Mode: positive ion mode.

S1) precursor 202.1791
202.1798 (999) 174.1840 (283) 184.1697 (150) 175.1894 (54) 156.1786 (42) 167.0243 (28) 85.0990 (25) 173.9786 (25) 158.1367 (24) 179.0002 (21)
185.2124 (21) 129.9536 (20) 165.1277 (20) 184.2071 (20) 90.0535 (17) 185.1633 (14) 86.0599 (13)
C11H24NO2+; most likely C11H23NO2 as [M+H]+. No structure assigned. This scan alone may not settle the call. It comes off at 269 s.
Assigned peaks: m/z 202.1798 C11H24NO2+ (precursor) | m/z 184.1697 C11H22NO+ (loss of H2O) | m/z 174.1840 C10H24NO+ (loss of CO) | m/z 86.0599 C4H8NO+ (loss of C7H16O)

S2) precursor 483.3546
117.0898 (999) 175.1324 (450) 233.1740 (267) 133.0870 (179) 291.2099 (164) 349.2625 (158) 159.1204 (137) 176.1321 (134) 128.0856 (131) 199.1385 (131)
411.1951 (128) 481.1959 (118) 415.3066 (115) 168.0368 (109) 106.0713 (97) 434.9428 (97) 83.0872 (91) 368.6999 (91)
[M+H]+ of C24H50O9; best candidate, uncertain: PPG (8), CC(O)COC(C)COC(C)COC(C)COC(C)COC(C)COC(C)COC(C)CO. Class: Organooxygen compounds. It comes off at 271 s.
Assigned peaks: m/z 415.3066 C23H43O6+ (loss of CH8O3) | m/z 233.1740 C12H25O4+ | m/z 175.1324 C9H19O3+ | m/z 117.0898 C6H13O2+
Chance of each structure for C24H50O9 [M+H]+: PPG (8), CC(O)COC(C)COC(C)COC(C)COC(C)COC(C)COC(C)COC(C)CO 0.70 | none of these 0.30

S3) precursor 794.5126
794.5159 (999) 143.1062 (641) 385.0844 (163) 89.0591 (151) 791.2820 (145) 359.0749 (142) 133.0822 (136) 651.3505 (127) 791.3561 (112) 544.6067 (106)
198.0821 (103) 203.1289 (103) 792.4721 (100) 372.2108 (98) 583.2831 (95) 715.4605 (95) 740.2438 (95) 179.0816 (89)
Fragments with one fitting formula: 89.0591 C4H9O2+. Commonly read as 89.0591 (polyethylene glycol unit), though other structures fit. It comes off at 277 s.

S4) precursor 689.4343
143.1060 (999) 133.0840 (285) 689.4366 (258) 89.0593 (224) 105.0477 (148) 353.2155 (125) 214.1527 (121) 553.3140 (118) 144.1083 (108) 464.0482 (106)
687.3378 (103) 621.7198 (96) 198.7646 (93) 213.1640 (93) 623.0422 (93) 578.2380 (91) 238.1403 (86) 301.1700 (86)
Ion formula probably C32H65O15+. Another ion of the same compound would help confirm this. It comes off at 275 s.
Assigned peaks: m/z 689.4366 C32H65O15+ (precursor) | m/z 353.2155 C16H33O8+ | m/z 213.1640 C16H21+ | m/z 143.1060 C8H15O2+ | m/z 89.0593 C4H9O2+

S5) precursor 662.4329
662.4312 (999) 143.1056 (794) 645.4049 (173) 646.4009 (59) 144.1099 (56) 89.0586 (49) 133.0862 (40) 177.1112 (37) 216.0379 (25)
[M+NH4]+ of C30H60O14; best candidate, uncertain: CCCCCC(=O)OCCOCCOCCOCCOCCOCCOCCOCCOCCOCCOCCOCCO. Class: Fatty Acyls. It comes off at 272 s.
Assigned peaks: m/z 662.4312 C30H64NO14+ (precursor) | m/z 646.4009 C29H60NO14+ (loss of CH4) | m/z 645.4049 C30H61O14+ (loss of NH3) | m/z 143.1056 C8H15O2+ | m/z 133.0862 C6H13O3+ | m/z 89.0586 C4H9O2+
Chance of each structure for C30H60O14 [M+NH4]+: CCCCCC(=O)OCCOCCOCCOCCOCCOCCOCCOCCOCCOCCOCCOCCO 0.68 | none of these 0.32

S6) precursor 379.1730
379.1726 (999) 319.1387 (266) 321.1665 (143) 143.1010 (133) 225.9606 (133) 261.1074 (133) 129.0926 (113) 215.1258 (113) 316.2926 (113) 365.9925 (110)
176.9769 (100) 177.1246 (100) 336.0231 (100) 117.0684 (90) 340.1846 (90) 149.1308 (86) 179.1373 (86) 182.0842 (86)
The ion is C18H28NaO7+. This scan alone may not settle the call. It comes off at 276 s.

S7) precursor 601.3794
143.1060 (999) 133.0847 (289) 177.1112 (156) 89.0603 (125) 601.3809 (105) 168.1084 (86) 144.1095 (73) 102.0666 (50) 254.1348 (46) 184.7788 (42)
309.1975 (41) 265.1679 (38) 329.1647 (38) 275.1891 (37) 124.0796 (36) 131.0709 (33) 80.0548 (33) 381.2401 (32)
Ion formula probably C28H57O13+. It comes off at 271 s.
Assigned peaks: m/z 601.3809 C28H57O13+ (precursor) | m/z 143.1060 C8H15O2+ | m/z 133.0847 C6H13O3+ | m/z 89.0603 C4H9O2+
Chance of each structure for C28H56O13 [M+H]+: CCCCCC(=O)OCCOCCOCCOCCOCCOCCOCCOCCOCCOCCOCCO 0.48 | none of these 0.52

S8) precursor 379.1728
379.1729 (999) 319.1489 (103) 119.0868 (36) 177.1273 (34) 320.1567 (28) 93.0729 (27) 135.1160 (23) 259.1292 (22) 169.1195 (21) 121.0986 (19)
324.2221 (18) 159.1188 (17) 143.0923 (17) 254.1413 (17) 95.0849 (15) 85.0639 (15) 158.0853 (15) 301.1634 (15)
Ion formula probably C18H28NaO7+. It comes off at 279 s.
Assigned peaks: m/z 379.1729 C18H28NaO7+ (precursor) | m/z 320.1567 C16H25NaO5+• | m/z 319.1489 C16H24NaO5+ (loss of C2H4O2) | m/z 259.1292 C14H20NaO3+ (loss of C4H8O4) | m/z 177.1273 C12H17O+ | m/z 169.1195 C8H18NaO2+ | m/z 135.1160 C10H15+ | m/z 95.0849 C7H11+ | m/z 85.0639 C5H9O+

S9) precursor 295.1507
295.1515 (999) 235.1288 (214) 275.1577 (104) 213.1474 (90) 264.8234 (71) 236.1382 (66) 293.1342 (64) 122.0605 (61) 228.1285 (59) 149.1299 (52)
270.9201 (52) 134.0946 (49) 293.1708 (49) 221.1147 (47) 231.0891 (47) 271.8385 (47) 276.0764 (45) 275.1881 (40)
Ion formula probably C14H24NaO5+. This scan alone may not settle the call. It comes off at 270 s.

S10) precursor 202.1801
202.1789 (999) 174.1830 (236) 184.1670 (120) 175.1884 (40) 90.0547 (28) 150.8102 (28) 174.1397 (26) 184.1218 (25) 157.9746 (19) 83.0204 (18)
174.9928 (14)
The ion is C11H24NO2+. This scan alone may not settle the call. It comes off at 271 s.

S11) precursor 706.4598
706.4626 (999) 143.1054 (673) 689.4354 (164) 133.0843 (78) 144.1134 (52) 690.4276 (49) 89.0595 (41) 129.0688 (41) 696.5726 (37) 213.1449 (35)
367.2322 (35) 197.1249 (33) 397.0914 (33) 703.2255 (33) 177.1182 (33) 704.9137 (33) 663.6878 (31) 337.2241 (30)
Fragments with one fitting formula: 129.0688 C10H9+, 89.0595 C4H9O2+. It comes off at 275 s.

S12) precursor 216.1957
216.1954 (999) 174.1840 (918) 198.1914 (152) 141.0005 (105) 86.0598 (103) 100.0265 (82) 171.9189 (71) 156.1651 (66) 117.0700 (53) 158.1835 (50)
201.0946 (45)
Ion formula probably C12H26NO2+. It comes off at 279 s.
Assigned peaks: m/z 216.1954 C12H26NO2+ (precursor) | m/z 174.1840 C10H24NO+ (loss of C2H2O) | m/z 86.0598 C4H8NO+ (loss of C8H18O)
Chance of each structure for C12H25NO2 [M+H]+: 4-(hexylamino)butyl acetate, CCCCCCNCCCCOC(C)=O 0.12 | N-(9-methoxynonyl)acetamide, COCCCCCCCCCNC(C)=O 0.09 | N-heptyl-N-(2-methoxyethyl)acetamide, CCCCCCCN(CCOC)C(C)=O 0.04 | none of these 0.75

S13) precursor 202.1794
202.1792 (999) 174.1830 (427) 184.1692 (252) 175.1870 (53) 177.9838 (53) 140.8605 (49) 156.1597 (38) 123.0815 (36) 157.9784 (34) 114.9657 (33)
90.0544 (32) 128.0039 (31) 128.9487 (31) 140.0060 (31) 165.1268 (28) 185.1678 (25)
The ion is C11H24NO2+. This scan alone may not settle the call. It comes off at 272 s.

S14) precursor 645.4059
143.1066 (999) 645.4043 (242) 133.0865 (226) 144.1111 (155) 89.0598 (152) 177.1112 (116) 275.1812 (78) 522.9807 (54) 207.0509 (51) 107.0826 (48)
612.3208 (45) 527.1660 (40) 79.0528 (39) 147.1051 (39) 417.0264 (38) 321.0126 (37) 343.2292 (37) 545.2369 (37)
The ion is C30H61O14+. This scan alone may not settle the call. It comes off at 272 s.
Assigned peaks: m/z 645.4043 C30H61O14+ (precursor) | m/z 143.1066 C8H15O2+ | m/z 133.0865 C6H13O3+ | m/z 89.0598 C4H9O2+

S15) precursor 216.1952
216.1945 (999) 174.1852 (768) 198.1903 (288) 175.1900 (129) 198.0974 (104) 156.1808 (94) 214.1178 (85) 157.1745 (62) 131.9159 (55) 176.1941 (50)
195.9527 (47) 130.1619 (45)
The ion is C12H26NO2+. This scan alone may not settle the call. It comes off at 277 s.
Assigned peaks: m/z 216.1945 C12H26NO2+ (precursor) | m/z 174.1852 C10H24NO+ (loss of C2H2O)

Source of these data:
Sample origin: Homo sapiens
MS platform: maXis
Study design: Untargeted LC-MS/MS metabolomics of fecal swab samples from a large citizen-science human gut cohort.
Material: feces
Extract: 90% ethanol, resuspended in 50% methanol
Project: AmericanGut3K dataset
Keywords: Fecal
